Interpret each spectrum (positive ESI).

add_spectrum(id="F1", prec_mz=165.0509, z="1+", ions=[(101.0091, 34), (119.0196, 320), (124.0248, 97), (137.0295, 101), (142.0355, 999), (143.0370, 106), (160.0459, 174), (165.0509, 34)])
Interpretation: Probably not a sample metabolite as such: magnesium adduct ion, MgC6H9N2O2+. Estimated probability 0.94. Elutes at 846 s.

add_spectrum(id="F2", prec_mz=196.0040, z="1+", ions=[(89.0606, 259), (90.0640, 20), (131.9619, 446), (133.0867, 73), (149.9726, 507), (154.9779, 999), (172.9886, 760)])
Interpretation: Reads as inorganic or metal-containing ion. Estimated probability 0.80. Elutes at 836 s.

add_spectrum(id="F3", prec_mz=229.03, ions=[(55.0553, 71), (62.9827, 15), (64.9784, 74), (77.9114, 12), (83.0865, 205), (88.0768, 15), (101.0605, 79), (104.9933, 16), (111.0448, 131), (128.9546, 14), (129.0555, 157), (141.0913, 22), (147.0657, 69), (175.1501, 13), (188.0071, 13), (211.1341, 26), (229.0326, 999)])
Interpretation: By mass alone: 129.0555 C6H9O3+, 111.0448 C6H7O2+. Elutes at 837 s.

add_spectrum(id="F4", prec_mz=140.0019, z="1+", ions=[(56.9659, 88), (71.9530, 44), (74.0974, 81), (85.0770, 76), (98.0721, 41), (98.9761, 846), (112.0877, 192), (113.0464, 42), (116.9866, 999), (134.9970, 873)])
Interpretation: Reads as inorganic or metal-containing ion. Estimated probability 0.80. Elutes at 844 s.

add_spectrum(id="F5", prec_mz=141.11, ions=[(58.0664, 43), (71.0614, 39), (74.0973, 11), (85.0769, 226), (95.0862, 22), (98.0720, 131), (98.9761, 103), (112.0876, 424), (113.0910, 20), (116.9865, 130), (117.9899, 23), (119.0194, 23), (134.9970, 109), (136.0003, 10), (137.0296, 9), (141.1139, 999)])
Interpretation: No annotation. Elutes at 846 s.

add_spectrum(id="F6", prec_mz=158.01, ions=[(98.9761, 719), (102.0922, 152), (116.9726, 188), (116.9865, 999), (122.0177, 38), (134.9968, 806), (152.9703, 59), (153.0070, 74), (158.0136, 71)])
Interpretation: Reads as inorganic or metal-containing ion. Estimated probability 0.80. Elutes at 847 s.

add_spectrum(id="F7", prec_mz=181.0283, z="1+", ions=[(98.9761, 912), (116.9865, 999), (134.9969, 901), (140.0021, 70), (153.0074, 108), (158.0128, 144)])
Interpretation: Probably not a sample metabolite as such: calcium adduct ion, CaC6H9N2O2+. Estimated probability 0.89. Elutes at 853 s.

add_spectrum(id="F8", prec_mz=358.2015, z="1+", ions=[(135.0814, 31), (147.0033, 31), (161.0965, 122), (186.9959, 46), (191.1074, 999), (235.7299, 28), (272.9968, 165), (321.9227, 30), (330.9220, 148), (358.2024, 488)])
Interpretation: No confident match or formula. Elutes at 845 s.

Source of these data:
MS platform: Q Exactive
Preparation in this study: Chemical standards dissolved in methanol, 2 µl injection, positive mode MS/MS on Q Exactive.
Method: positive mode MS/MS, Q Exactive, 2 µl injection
Extract: methanol
Run type: standard
Material: chemical standards of root exudate compounds
Project: Library of exudate compounds
Tags: Exudates, compounds, LCMS
